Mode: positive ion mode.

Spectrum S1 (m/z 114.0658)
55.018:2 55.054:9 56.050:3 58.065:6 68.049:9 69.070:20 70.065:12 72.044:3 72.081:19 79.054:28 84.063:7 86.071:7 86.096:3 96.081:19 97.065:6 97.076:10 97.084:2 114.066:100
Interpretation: Composition C4H8N3O+; not identified further. Retention 247 s.

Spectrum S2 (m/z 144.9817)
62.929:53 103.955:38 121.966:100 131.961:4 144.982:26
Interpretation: Reads as inorganic or metal-containing ion. Confidence 0.80. Retention 247 s.

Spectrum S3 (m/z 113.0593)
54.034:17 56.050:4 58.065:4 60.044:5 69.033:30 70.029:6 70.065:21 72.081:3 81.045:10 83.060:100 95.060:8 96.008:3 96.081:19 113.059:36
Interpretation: Low-mass fragments fit 83.060 C4H7N2+, 81.045 C4H5N2+, 70.029 C3H4NO+, 69.033 C4H5O+, 54.034 C3H4N+. Formula: undetermined. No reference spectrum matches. Retention 247 s.

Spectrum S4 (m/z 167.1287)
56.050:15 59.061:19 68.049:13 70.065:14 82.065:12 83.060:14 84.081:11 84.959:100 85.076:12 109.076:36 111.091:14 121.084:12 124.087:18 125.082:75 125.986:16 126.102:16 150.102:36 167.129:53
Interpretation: Ion C8H15N4+, likely [M+H]+ of C8H14N4; structure open. Confidence 0.75. Retention 248 s.
Fragment ions: 56.050 C3H6N+; 59.061 C2H7N2+; 68.049 C4H6N+ (loss of C4H9N3); 70.065 C4H8N+ (loss of C4H7N3); 82.065 C5H8N+ (loss of C3H7N3); 83.060 C4H7N2+ (loss of C4H8N2); 84.081 C5H10N+ (loss of C3H5N3); 85.076 C4H9N2+ (loss of C4H6N2); 109.076 C6H9N2+ (loss of C2H6N2); 111.091 C6H11N2+ (loss of C2H4N2); 124.087 C6H10N3+ (loss of C2H5N); 125.082 C5H9N4+ (loss of C3H6); 126.102 C6H12N3+ (loss of C2H3N); 150.102 C8H12N3+ (loss of NH3); 167.129 C8H15N4+ precursor

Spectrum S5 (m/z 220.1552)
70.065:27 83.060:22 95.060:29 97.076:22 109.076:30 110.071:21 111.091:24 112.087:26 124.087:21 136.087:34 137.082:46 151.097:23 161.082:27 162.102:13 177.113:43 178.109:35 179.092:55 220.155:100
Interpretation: Tentative composition C11H18N5+. Confidence 0.52. Retention 249 s.
Fragment ions: 70.065 C4H8N+; 83.060 C4H7N2+; 95.060 C5H7N2+; 97.076 C5H9N2+; 109.076 C6H9N2+; 110.071 C5H8N3+; 111.091 C6H11N2+; 112.087 C5H10N3+; 124.087 C6H10N3+ (loss of C5H8N2); 136.087 C7H10N3+ (loss of C4H8N2); 137.082 C6H9N4+ (loss of C5H9N); 151.097 C7H11N4+ (loss of C4H7N); 161.082 C8H9N4+ (loss of C3H9N); 162.102 C9H12N3+ (loss of C2H6N2); 178.109 C8H12N5+ (loss of C3H6); 220.155 C11H18N5+ precursor

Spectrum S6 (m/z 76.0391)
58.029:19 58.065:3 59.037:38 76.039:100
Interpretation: Ion C2H6NO2+, likely [M+H]+ of C2H5NO2; structure open. Confidence 0.99. Retention 251 s.
Possible structures for C2H5NO2 [M+H]+ (probability): aci-nitroethane, CC=[N+]([O-])O, p=22%; Acetohydroxamic acid, CC(=O)NO, p=11%; N-hydroxy-N-methylformamide, CN(O)C=O, p=4%; N-methoxymethanimine oxide, C=[N+]([O-])OC, p=3%; none of these, p=60%
Fragment ions: 58.029 C2H4NO+ (loss of H2O); 76.039 C2H6NO2+ precursor

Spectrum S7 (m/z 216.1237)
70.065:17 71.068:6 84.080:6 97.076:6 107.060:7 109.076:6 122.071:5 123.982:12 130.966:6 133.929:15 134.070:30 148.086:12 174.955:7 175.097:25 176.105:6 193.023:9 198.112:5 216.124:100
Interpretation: Tentative composition C11H14N5+. Confidence 0.54. Retention 252 s.
Fragment ions: 70.065 C4H8N+; 84.080 C5H10N+; 97.076 C5H9N2+; 107.060 C6H7N2+; 109.076 C6H9N2+; 122.071 C6H8N3+ (loss of C5H6N2); 134.070 C7H8N3+ (loss of C4H6N2); 148.086 C8H10N3+ (loss of C3H4N2); 175.097 C9H11N4+ (loss of C2H3N); 176.105 C9H12N4+•; 216.124 C11H14N5+ precursor

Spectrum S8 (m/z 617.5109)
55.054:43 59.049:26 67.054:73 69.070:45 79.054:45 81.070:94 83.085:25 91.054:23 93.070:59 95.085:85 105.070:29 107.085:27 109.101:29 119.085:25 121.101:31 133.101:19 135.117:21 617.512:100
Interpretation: Tentative composition C39H69O5+. Retention 253 s.
Fragment ions: 55.054 C4H7+; 59.049 C3H7O+; 67.054 C5H7+; 69.070 C5H9+; 79.054 C6H7+; 81.070 C6H9+; 83.085 C6H11+; 91.054 C7H7+; 93.070 C7H9+; 95.085 C7H11+; 105.070 C8H9+; 107.085 C8H11+; 109.101 C8H13+; 119.085 C9H11+; 121.101 C9H13+; 133.101 C10H13+; 135.117 C10H15+; 617.512 C39H69O5+ precursor

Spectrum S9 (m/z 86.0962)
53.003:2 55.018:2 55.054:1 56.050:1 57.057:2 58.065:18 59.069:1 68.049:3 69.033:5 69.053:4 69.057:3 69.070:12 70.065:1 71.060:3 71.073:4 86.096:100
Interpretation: Ion C5H12N+, likely [M+H]+ of C5H11N; structure open. Likely class: Organonitrogen compounds. Confidence 0.79. Retention 254 s.
Fragment ions: 55.054 C4H7+ (loss of CH5N); 56.050 C3H6N+ (loss of C2H6); 58.065 C3H8N+ (loss of C2H4); 69.070 C5H9+ (loss of NH3); 70.065 C4H8N+ (loss of CH4); 86.096 C5H12N+ precursor

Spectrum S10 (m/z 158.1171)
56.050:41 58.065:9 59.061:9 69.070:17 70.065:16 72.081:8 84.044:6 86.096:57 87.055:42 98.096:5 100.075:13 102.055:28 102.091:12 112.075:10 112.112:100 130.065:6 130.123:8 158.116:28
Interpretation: Ion C8H16NO2+, likely [M+H]+ of C8H15NO2; structure open. Confidence 0.86. Retention 255 s.
Possible structures for C8H15NO2 [M+H]+ (probability): 2-(ethenylamino)-4-methylpentanoic acid, C=CNC(CC(C)C)C(=O)O, p=13%; 2-methyl-4-(2-methylpropyl)-1,3-oxazolidin-5-one, CC(C)CC1NC(C)OC1=O, p=4%; none of these, p=83%
Fragment ions: 56.050 C3H6N+; 58.065 C3H8N+; 69.070 C5H9+ (loss of C3H7NO2); 70.065 C4H8N+ (loss of C4H8O2); 72.081 C4H10N+ (loss of C4H6O2); 84.044 C4H6NO+ (loss of C4H10O); 86.096 C5H12N+ (loss of C3H4O2); 98.096 C6H12N+ (loss of C2H4O2); 100.075 C5H10NO+ (loss of C3H6O); 102.055 C4H8NO2+ (loss of C4H8); 102.091 C5H12NO+ (loss of C3H4O); 112.075 C6H10NO+ (loss of C2H6O); 112.112 C7H14N+ (loss of CH2O2); 130.123 C7H16NO+ (loss of CO); 158.116 C8H16NO2+ precursor

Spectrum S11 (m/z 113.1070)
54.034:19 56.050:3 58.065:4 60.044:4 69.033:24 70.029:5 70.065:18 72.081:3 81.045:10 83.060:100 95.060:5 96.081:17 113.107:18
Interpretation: Ion C6H13N2+, likely [M+H]+ of C6H12N2; structure open. Confidence 0.88. Retention 257 s.
Fragment ions: 54.034 C3H4N+ (loss of C3H9N); 70.065 C4H8N+ (loss of C2H5N); 83.060 C4H7N2+ (loss of C2H6); 96.081 C6H10N+ (loss of NH3); 113.107 C6H13N2+ precursor

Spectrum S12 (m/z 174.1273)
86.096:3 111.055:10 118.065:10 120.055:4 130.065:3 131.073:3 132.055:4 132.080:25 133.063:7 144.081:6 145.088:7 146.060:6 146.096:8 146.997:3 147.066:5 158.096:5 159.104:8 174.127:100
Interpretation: [M+H]+ of C12H15N, probably 2,2,4-Trimethyl-1,2-dihydroquinoline, CC1=CC(C)(C)Nc2ccccc21. Likely class: Quinolines and derivatives. Confidence 0.80. Retention 257 s.
Possible structures for C12H15N [M+H]+ (probability): 2,2,4-Trimethyl-1,2-dihydroquinoline, CC1=CC(C)(C)Nc2ccccc21, p=80%; none of these, p=20%
Fragment ions: 86.096 C5H12N+ (loss of C7H4); 118.065 C8H8N+ (loss of C4H8); 130.065 C9H8N+ (loss of C3H8); 131.073 C9H9N+•; 132.080 C9H10N+ (loss of C3H6); 144.081 C10H10N+ (loss of C2H6); 145.088 C10H11N+•; 146.096 C10H12N+ (loss of C2H4); 158.096 C11H12N+ (loss of CH4); 159.104 C11H13N+•; 174.127 C12H16N+ precursor

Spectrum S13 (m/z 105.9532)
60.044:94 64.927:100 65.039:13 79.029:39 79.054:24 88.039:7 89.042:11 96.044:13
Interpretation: Formula: undetermined. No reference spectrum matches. Retention 258 s.

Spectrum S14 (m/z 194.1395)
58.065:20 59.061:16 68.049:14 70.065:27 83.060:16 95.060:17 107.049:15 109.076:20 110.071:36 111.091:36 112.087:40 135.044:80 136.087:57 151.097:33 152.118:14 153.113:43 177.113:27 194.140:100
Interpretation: Tentative composition C9H16N5+. Confidence 0.83. Retention 259 s.
Fragment ions: 58.065 C3H8N+; 59.061 C2H7N2+; 68.049 C4H6N+; 70.065 C4H8N+; 83.060 C4H7N2+; 95.060 C5H7N2+ (loss of C4H9N3); 109.076 C6H9N2+ (loss of C3H7N3); 110.071 C5H8N3+ (loss of C4H8N2); 111.091 C6H11N2+ (loss of C3H5N3); 112.087 C5H10N3+ (loss of C4H6N2); 136.087 C7H10N3+ (loss of C2H6N2); 151.097 C7H11N4+ (loss of C2H5N); 152.118 C8H14N3+ (loss of CH2N2); 153.113 C7H13N4+ (loss of C2H3N); 194.140 C9H16N5+ precursor

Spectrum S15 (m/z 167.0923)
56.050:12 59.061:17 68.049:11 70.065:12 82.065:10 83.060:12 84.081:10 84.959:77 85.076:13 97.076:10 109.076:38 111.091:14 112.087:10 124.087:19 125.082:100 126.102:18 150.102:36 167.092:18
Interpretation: Ion C7H11N4O+, likely [M+H]+ of C7H10N4O; structure open. Likely class: Organonitrogen compounds. Confidence 0.86. Retention 259 s.
Possible structures for C7H10N4O [M+H]+ (probability): CC(=O)Nc1nc(C)nc(C)n1 (in silico), p=9%; CC(=O)Nc1nnc(C)c(C)n1 (in silico), p=5%; N-(4-amino-2-methylpyrimidin-5-yl)acetamide, CC(=O)Nc1cnc(C)nc1N, p=4%; none of these, p=82%
Fragment ions: 56.050 C3H6N+; 59.061 C2H7N2+; 68.049 C4H6N+ (loss of C3H5N3O); 70.065 C4H8N+ (loss of C3H3N3O); 82.065 C5H8N+ (loss of C2H3N3O); 83.060 C4H7N2+ (loss of C3H4N2O); 84.081 C5H10N+ (loss of C2HN3O); 85.076 C4H9N2+ (loss of C3H2N2O); 97.076 C5H9N2+ (loss of C2H2N2O); 109.076 C6H9N2+ (loss of CH2N2O); 111.091 C6H11N2+ (loss of CN2O); 112.087 C5H10N3+ (loss of C2HNO); 124.087 C6H10N3+ (loss of HNCO); 125.082 C5H9N4+ (loss of C2H2O); 167.092 C7H11N4O+ precursor

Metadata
Sample origin: Mus musculus
MS platform: Q Exactive
Preparation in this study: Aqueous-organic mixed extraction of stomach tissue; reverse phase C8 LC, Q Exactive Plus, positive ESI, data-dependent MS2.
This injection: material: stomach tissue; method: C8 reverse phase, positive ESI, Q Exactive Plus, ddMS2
Study: Mice GIMap Stomach Positive
